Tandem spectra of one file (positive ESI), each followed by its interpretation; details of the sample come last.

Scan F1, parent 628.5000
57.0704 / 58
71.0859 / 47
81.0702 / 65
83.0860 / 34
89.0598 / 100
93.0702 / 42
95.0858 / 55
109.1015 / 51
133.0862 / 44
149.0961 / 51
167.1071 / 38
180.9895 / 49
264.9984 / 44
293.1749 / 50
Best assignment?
Ion C32H70NO10+, likely [M+NH4]+ of C32H66O10; structure open. Class: Organooxygen compounds. A better scan would help confirm this. (p = 0.85). RT = 5.1 min.
Peaks:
57.0704 = C4H9+
71.0859 = C5H11+
81.0702 = C6H9+
83.0860 = C6H11+
89.0598 = C4H9O2+
93.0702 = C7H9+
95.0858 = C7H11+
109.1015 = C8H13+
133.0862 = C6H13O3+
149.0961 = C10H13O+
167.1071 = C10H15O2+
293.1749 = C17H25O4+
Structure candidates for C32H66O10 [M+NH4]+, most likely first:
0.16 CCCCCCCCCCCCCCOCCOCCOCCOCCOCCOCCOCCOCCOCCO
0.10 CCCCCCCCCCCCOCC(C)OCC(C)OCCOCCOCCOCCOCCOCCOCCO
0.74 none of these

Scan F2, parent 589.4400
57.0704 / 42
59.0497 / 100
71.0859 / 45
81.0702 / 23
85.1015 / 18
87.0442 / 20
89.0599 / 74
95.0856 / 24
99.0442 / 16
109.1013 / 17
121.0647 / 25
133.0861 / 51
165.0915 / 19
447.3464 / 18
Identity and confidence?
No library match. Formula: undetermined. Fragments with one fitting formula: 133.0861 C6H13O3+, 109.1013 C8H13+, 95.0856 C7H11+, 89.0599 C4H9O2+, 87.0442 C4H7O2+, 85.1015 C6H13+, 81.0702 C6H9+, 71.0859 C5H11+, 59.0497 C3H7O+, 57.0704 C4H9+. RT = 5.1 min

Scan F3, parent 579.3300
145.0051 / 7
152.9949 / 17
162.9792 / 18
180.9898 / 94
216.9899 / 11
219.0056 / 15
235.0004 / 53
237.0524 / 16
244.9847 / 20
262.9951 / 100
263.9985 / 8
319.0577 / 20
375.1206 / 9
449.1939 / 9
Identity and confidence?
Best ion formula, uncertain: C28H52O10P+. (p = 0.67). RT = 5.1 min.
Peaks:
145.0051 = C5H6O3P+
152.9949 = C3H6O5P+
162.9792 = C4H4O5P+
180.9898 = C4H6O6P+
216.9899 = C7H6O6P+
219.0056 = C7H8O6P+
235.0004 = C7H8O7P+
237.0524 = C8H14O6P+
244.9847 = C8H6O7P+
262.9951 = C8H8O8P+
449.1939 = C20H34O9P+

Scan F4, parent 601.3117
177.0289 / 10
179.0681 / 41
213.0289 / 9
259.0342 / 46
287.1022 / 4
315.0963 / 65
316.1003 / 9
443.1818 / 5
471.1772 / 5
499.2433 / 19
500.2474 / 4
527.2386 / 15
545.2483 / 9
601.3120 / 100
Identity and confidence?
Ion C28H51NaO10P+, likely [M+Na]+ of C28H51O10P; structure open. (p = 0.84). RT = 5.1 min.
Peaks:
177.0289 = C4H11NaO4P+
179.0681 = C8H12NaO3+
213.0289 = C7H11NaO4P+
259.0342 = C8H13NaO6P+
287.1022 = C11H21NaO5P+
315.0963 = C12H21NaO6P+
443.1818 = C19H33NaO8P+
471.1772 = C20H33NaO9P+
527.2386 = C24H41NaO9P+ (loss of C4H10O)
545.2483 = C24H43NaO10P+ (loss of C4H8)
601.3120 = C28H51NaO10P+ precursor

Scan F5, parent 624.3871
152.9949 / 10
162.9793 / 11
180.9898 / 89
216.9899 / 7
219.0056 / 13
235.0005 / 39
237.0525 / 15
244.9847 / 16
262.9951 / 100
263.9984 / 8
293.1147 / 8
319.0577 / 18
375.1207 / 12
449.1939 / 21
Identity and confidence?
Best ion formula, uncertain: C30H59NO10P+. (p = 0.67). RT = 5.1 min.
Peaks:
152.9949 = C3H6O5P+
162.9793 = C4H4O5P+
180.9898 = C4H6O6P+
216.9899 = C7H6O6P+
219.0056 = C7H8O6P+
235.0005 = C7H8O7P+
237.0525 = C8H14O6P+
244.9847 = C8H6O7P+
262.9951 = C8H8O8P+
293.1147 = C12H22O6P+
319.0577 = C12H16O8P+

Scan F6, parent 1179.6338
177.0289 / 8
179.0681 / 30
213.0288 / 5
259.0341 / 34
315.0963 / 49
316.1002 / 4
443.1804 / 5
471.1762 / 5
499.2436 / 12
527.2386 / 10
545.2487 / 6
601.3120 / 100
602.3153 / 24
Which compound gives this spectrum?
Ion C56H102NaO20P2+, likely [2M+Na]+ of C28H51O10P; structure open. This ion alone may not settle the call. (p = 0.79). RT = 5.1 min.
Peaks:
177.0289 = C4H11NaO4P+
179.0681 = C8H12NaO3+
213.0288 = C7H11NaO4P+
259.0341 = C8H13NaO6P+
315.0963 = C12H21NaO6P+

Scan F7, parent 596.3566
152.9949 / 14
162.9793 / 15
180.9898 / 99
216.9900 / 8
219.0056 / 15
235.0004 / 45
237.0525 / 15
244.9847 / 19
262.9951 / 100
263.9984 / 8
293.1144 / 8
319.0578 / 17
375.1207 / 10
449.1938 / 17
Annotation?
Best ion formula, uncertain: C28H55NO10P+. (p = 0.64). RT = 5.1 min.
Peaks:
152.9949 = C3H6O5P+
162.9793 = C4H4O5P+
180.9898 = C4H6O6P+
216.9900 = C7H6O6P+
219.0056 = C7H8O6P+
235.0004 = C7H8O7P+
237.0525 = C8H14O6P+
244.9847 = C8H6O7P+
262.9951 = C8H8O8P+
293.1144 = C12H22O6P+
319.0578 = C12H16O8P+

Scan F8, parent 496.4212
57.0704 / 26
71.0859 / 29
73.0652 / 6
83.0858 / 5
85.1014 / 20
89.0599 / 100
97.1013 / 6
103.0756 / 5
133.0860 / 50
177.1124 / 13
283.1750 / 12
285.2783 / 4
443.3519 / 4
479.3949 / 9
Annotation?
Tentatively 3,6,9,12,15,18-Hexaoxadotriacontan-1-ol, CCCCCCCCCCCCCCOCCOCCOCCOCCOCCOCCO or a related isomer (C26H54O7, [M+NH4]+). Class: Organooxygen compounds. (p = 0.57). RT = 5.1 min.
Peaks:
57.0704 = C4H9+
71.0859 = C5H11+
73.0652 = C4H9O+
83.0858 = C6H11+
85.1014 = C6H13+
97.1013 = C7H13+
103.0756 = C5H11O2+
283.1750 = C12H27O7+
479.3949 = C26H55O7+ (loss of NH3)
Structure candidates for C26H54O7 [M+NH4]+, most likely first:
0.57 3,6,9,12,15,18-Hexaoxadotriacontan-1-ol, CCCCCCCCCCCCCCOCCOCCOCCOCCOCCOCCO
0.43 none of these

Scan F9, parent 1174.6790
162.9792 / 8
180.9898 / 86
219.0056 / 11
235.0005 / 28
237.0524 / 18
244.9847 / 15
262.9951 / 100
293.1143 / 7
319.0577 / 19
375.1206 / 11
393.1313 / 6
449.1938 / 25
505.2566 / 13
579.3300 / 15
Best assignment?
Ion C56H106NO20P2+, likely [2M+NH4]+ of C28H51O10P; structure open. This ion alone may not settle the call. (p = 0.78). RT = 5.1 min.
Peaks:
162.9792 = C4H4O5P+
180.9898 = C4H6O6P+
219.0056 = C7H8O6P+
235.0005 = C7H8O7P+
237.0524 = C8H14O6P+
244.9847 = C8H6O7P+
262.9951 = C8H8O8P+
293.1143 = C12H22O6P+
319.0577 = C12H16O8P+
375.1206 = C16H24O8P+

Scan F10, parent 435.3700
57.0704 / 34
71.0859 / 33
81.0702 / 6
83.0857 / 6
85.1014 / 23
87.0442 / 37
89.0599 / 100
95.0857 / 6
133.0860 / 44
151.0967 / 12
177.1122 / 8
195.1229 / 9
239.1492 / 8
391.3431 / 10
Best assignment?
Tentatively CCCCCCCCCCCCCCOCCOCCOCCOCCOCCO or a related isomer (C24H50O6, [M+H]+). (p = 0.52). RT = 5.1 min.
Peaks:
57.0704 = C4H9+
71.0859 = C5H11+
81.0702 = C6H9+
83.0857 = C6H11+
85.1014 = C6H13+
87.0442 = C4H7O2+
95.0857 = C7H11+
151.0967 = C6H15O4+
195.1229 = C8H19O5+
239.1492 = C10H23O6+
391.3431 = C22H47O5+ (loss of C2H4O)
Structure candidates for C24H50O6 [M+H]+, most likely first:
0.52 CCCCCCCCCCCCCCOCCOCCOCCOCCOCCO
0.48 none of these

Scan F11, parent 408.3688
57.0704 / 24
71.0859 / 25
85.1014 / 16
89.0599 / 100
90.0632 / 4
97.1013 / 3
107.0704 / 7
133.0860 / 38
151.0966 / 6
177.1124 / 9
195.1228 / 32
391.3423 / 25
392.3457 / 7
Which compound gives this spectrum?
Tentatively 2-[2-[2-(2-tetradecoxyethoxy)ethoxy]ethoxy]ethanol, CCCCCCCCCCCCCCOCCOCCOCCOCCO or a related isomer (C22H46O5, [M+NH4]+). (p = 0.69). RT = 5.1 min.
Peaks:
57.0704 = C4H9+
71.0859 = C5H11+
85.1014 = C6H13+
107.0704 = C4H11O3+
151.0966 = C6H15O4+
195.1228 = C8H19O5+
391.3423 = C22H47O5+ (loss of NH3)
Structure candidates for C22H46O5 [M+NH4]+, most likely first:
0.69 2-[2-[2-(2-tetradecoxyethoxy)ethoxy]ethoxy]ethanol, CCCCCCCCCCCCCCOCCOCCOCCOCCO
0.31 none of these

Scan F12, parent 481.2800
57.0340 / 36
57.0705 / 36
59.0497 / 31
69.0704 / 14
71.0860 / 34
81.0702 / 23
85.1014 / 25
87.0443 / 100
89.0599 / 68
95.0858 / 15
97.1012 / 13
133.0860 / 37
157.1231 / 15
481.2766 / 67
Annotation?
Best ion formula, uncertain: C24H42NaO8+. This ion alone may not settle the call. (p = 0.68). RT = 5.1 min.
Peaks:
57.0340 = C3H5O+
57.0705 = C4H9+
59.0497 = C3H7O+
69.0704 = C5H9+
71.0860 = C5H11+
81.0702 = C6H9+
85.1014 = C6H13+
87.0443 = C4H7O2+
89.0599 = C4H9O2+
95.0858 = C7H11+
97.1012 = C7H13+
133.0860 = C6H13O3+
157.1231 = C9H17O2+
481.2766 = C24H42NaO8+ precursor

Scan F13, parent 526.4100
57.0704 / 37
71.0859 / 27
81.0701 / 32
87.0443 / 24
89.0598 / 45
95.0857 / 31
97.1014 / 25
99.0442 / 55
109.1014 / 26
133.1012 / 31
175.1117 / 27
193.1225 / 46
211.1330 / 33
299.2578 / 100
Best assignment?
Ion C30H56NO6+, likely [M+NH4]+ of C30H52O6; structure open. (p = 0.88). RT = 5.2 min.
Peaks:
57.0704 = C4H9+
71.0859 = C5H11+
81.0701 = C6H9+
87.0443 = C4H7O2+
95.0857 = C7H11+
97.1014 = C7H13+
99.0442 = C5H7O2+
109.1014 = C8H13+
133.1012 = C10H13+
175.1117 = C12H15O+
193.1225 = C12H17O2+
211.1330 = C12H19O3+
299.2578 = C18H35O3+

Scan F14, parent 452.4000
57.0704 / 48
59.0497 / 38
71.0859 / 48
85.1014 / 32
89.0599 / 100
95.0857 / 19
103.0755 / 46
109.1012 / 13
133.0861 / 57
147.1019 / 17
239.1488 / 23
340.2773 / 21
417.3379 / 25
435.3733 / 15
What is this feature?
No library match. Formula: undetermined. Mass differences fit NH3 to 435.3733. Fragments with one fitting formula: 147.1019 C7H15O3+, 109.1012 C8H13+, 95.0857 C7H11+, 89.0599 C4H9O2+, 85.1014 C6H13+, 71.0859 C5H11+, 59.0497 C3H7O+, 57.0704 C4H9+. RT = 5.2 min

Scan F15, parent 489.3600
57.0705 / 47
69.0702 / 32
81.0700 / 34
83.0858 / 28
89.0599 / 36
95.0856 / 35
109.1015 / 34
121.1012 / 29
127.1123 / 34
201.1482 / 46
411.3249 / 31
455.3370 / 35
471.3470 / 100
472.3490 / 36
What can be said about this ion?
Composition C30H49O5+; not identified further. A better scan would help confirm this. (p = 0.96). RT = 5.2 min.
Peaks:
57.0705 = C4H9+
69.0702 = C5H9+
81.0700 = C6H9+
83.0858 = C6H11+
95.0856 = C7H11+
109.1015 = C8H13+
127.1123 = C8H15O+
201.1482 = C11H21O3+
411.3249 = C28H43O2+ (loss of C2H6O3)
471.3470 = C30H47O4+ (loss of H2O)

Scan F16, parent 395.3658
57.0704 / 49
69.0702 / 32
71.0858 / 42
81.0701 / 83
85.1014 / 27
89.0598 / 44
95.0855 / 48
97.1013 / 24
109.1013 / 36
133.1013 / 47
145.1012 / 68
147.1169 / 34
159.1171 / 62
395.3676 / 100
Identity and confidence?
Ion C29H47+, likely [M+H-2H2O]+ of C29H50O2; structure open. (p = 0.86). RT = 5.2 min.
Peaks:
57.0704 = C4H9+
69.0702 = C5H9+
71.0858 = C5H11+
81.0701 = C6H9+
85.1014 = C6H13+
95.0855 = C7H11+
97.1013 = C7H13+
109.1013 = C8H13+
133.1013 = C10H13+
145.1012 = C11H13+
147.1169 = C11H15+
159.1171 = C12H15+
395.3676 = C29H47+ precursor

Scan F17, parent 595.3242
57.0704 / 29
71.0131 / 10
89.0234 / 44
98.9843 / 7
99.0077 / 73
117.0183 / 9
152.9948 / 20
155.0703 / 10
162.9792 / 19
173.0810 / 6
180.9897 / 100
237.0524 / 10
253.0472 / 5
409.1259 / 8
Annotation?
Best ion formula, uncertain: C28H52O11P+. (p = 0.65). RT = 5.2 min.
Peaks:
57.0704 = C4H9+
71.0131 = C3H3O2+
89.0234 = C3H5O3+
98.9843 = H4O4P+
99.0077 = C4H3O3+
117.0183 = C4H5O4+
152.9948 = C3H6O5P+
155.0703 = C8H11O3+
162.9792 = C4H4O5P+
173.0810 = C8H13O4+
180.9897 = C4H6O6P+
237.0524 = C8H14O6P+
253.0472 = C8H14O7P+
409.1259 = C16H26O10P+

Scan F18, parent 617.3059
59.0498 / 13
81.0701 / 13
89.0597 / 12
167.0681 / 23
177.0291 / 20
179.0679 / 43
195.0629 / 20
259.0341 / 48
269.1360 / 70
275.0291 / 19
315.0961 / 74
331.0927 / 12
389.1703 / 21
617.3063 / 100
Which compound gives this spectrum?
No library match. Formula: undetermined. Fragments with one fitting formula: 89.0597 C4H9O2+, 81.0701 C6H9+, 59.0498 C3H7O+. RT = 5.2 min

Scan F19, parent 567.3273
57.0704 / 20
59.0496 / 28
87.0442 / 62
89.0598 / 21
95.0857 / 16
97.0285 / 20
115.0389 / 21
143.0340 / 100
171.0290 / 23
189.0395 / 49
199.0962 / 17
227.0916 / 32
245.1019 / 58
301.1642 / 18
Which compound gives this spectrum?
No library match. Ranked ion formulas (unconfirmed): C29H47N2O9+ 0.25. Fragments with one fitting formula: 115.0389 C5H7O3+, 95.0857 C7H11+, 89.0598 C4H9O2+, 87.0442 C4H7O2+, 59.0496 C3H7O+, 57.0704 C4H9+. RT = 5.2 min

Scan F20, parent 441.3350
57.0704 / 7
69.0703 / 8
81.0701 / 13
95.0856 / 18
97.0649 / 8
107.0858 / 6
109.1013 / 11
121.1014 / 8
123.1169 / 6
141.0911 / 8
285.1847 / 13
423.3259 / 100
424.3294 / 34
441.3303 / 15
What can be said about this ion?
Ion C29H45O3+, likely [M+H]+ of C29H44O3; structure open. (p = 0.85). RT = 5.2 min.
Peaks:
57.0704 = C4H9+
69.0703 = C5H9+
81.0701 = C6H9+
95.0856 = C7H11+
97.0649 = C6H9O+
107.0858 = C8H11+
109.1013 = C8H13+
123.1169 = C9H15+
141.0911 = C8H13O2+
285.1847 = C19H25O2+
423.3259 = C29H43O2+ (loss of H2O)

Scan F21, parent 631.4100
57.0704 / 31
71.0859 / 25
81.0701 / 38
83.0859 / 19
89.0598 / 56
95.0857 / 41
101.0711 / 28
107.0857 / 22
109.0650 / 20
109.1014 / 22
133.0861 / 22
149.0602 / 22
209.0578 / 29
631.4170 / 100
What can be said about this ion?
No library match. Formula: undetermined. Fragments with one fitting formula: 109.1014 C8H13+, 109.0650 C7H9O+, 107.0857 C8H11+, 101.0711 C4H9N2O+, 95.0857 C7H11+, 89.0598 C4H9O2+, 83.0859 C6H11+, 81.0701 C6H9+, 71.0859 C5H11+, 57.0704 C4H9+. RT = 5.2 min

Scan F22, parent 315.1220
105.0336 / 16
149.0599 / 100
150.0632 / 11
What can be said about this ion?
Likely Diethylene glycol dibenzoate, O=C(OCCOCCOC(=O)c1ccccc1)c1ccccc1 (C18H18O5, [M+H]+). (p = 0.84). RT = 5.2 min.
Peaks:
105.0336 = C7H5O+ benzoyl
149.0599 = C9H9O2+ (piece *CCOC(=O)c1ccccc1)
Structure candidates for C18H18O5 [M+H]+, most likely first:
0.84 Diethylene glycol dibenzoate, O=C(OCCOCCOC(=O)c1ccccc1)c1ccccc1
0.16 none of these

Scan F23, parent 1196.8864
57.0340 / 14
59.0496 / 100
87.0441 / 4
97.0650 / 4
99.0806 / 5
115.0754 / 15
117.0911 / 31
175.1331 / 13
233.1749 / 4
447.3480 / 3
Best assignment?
[M+NH4]+ of C60H122O21; best candidate, uncertain: CC(O)COC(C)COC(C)COC(C)COC(C)COC(C)COC(C)COC(C)COC(C)COC(C)COC(C)COC(C)COC(C)COC(C)COC(C)COC(C)COC(C)COC(C)COC(C)COC(C)CO. Class: Organooxygen compounds. (p = 0.53). RT = 5.2 min.
Peaks:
57.0340 = C3H5O+
59.0496 = C3H7O+
87.0441 = C4H7O2+
99.0806 = C6H11O+
115.0754 = C6H11O2+
117.0911 = C6H13O2+
175.1331 = C9H19O3+
Structure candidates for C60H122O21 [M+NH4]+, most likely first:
0.53 CC(O)COC(C)COC(C)COC(C)COC(C)COC(C)COC(C)COC(C)COC(C)COC(C)COC(C)COC(C)COC(C)COC(C)COC(C)COC(C)COC(C)COC(C)COC(C)COC(C)CO
0.47 none of these

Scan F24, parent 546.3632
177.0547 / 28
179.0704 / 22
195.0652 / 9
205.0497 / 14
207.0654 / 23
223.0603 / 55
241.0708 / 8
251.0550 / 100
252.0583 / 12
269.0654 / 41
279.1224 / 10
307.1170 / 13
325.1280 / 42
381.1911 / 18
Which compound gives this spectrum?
Ion C28H52NO9+, likely [M+NH4]+ of C28H48O9; structure open. (p = 0.88). RT = 5.2 min.
Peaks:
177.0547 = C10H9O3+
179.0704 = C10H11O3+
195.0652 = C10H11O4+
205.0497 = C11H9O4+
207.0654 = C11H11O4+
223.0603 = C11H11O5+
241.0708 = C11H13O6+
251.0550 = C12H11O6+
269.0654 = C12H13O7+
279.1224 = C15H19O5+

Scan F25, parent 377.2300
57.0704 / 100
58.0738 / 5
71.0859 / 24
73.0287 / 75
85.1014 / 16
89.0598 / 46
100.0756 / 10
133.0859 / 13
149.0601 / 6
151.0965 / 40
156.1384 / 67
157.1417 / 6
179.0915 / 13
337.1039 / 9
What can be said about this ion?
Best ion formula, uncertain: C22H33O5+. May be an in-source fragment. (p = 0.72). RT = 5.2 min.
Peaks:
57.0704 = C4H9+
71.0859 = C5H11+
73.0287 = C3H5O2+
85.1014 = C6H13+
149.0601 = C9H9O2+
151.0965 = C6H15O4+
179.0915 = C7H15O5+

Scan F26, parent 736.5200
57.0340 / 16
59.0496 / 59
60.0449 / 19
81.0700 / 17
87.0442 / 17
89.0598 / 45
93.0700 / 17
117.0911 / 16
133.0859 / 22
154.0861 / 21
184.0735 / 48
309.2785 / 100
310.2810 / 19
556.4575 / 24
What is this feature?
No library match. Formula: undetermined. Mass differences fit C6H12O6 to 556.4575. Fragments with one fitting formula: 93.0700 C7H9+, 89.0598 C4H9O2+, 87.0442 C4H7O2+, 81.0700 C6H9+, 60.0449 C2H6NO+, 59.0496 C3H7O+, 57.0340 C3H5O+. RT = 5.2 min

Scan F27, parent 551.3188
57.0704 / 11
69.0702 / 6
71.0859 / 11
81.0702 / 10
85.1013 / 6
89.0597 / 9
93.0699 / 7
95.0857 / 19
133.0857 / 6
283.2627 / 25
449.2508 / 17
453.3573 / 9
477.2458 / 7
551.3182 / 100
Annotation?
Ion C28H48NaO9+, likely [M+Na]+ of C28H48O9; structure open. (p = 0.72). RT = 5.2 min.
Peaks:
57.0704 = C4H9+
69.0702 = C5H9+
71.0859 = C5H11+
81.0702 = C6H9+
85.1013 = C6H13+
89.0597 = C4H9O2+
93.0699 = C7H9+
95.0857 = C7H11+
133.0857 = C6H13O3+
283.2627 = C18H35O2+
449.2508 = C23H38NaO7+
477.2458 = C24H38NaO8+ (loss of C4H10O)
551.3182 = C28H48NaO9+ precursor

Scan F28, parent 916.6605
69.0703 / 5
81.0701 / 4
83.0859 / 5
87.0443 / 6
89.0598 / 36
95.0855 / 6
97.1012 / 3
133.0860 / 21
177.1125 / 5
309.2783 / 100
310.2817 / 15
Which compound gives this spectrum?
[M+NH4]+ of C46H90O16; probably CCCCCCCCC=CCCCCCCCC(=O)OCCOCCOCCOCCOCCOCCOCCOCCOCCOCCOCCOCCOCCOCCO or a near isomer. (p = 0.74). RT = 5.2 min.
Peaks:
69.0703 = C5H9+
83.0859 = C6H11+
87.0443 = C4H7O2+
89.0598 = C4H9O2+
95.0855 = C7H11+
133.0860 = C6H13O3+
177.1125 = C8H17O4+
309.2783 = C20H37O2+
Structure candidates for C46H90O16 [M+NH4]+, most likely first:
0.74 CCCCCCCCC=CCCCCCCCC(=O)OCCOCCOCCOCCOCCOCCOCCOCCOCCOCCOCCOCCOCCOCCO
0.26 none of these

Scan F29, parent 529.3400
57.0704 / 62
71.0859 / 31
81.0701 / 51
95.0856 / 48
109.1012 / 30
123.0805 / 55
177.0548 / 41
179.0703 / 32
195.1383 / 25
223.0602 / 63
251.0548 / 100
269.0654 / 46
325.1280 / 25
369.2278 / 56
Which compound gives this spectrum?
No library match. Formula: undetermined. Fragments with one fitting formula: 109.1012 C8H13+, 95.0856 C7H11+, 81.0701 C6H9+, 71.0859 C5H11+, 57.0704 C4H9+. RT = 5.2 min

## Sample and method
Organism or sample type: Homo sapiens
Acquired on: Q Exactive
This injection: method: C18 reverse phase, positive ESI, Q Exactive; material: oral cavity swab; time: day 7; extract: ethanol-water (9:1)
MassIVE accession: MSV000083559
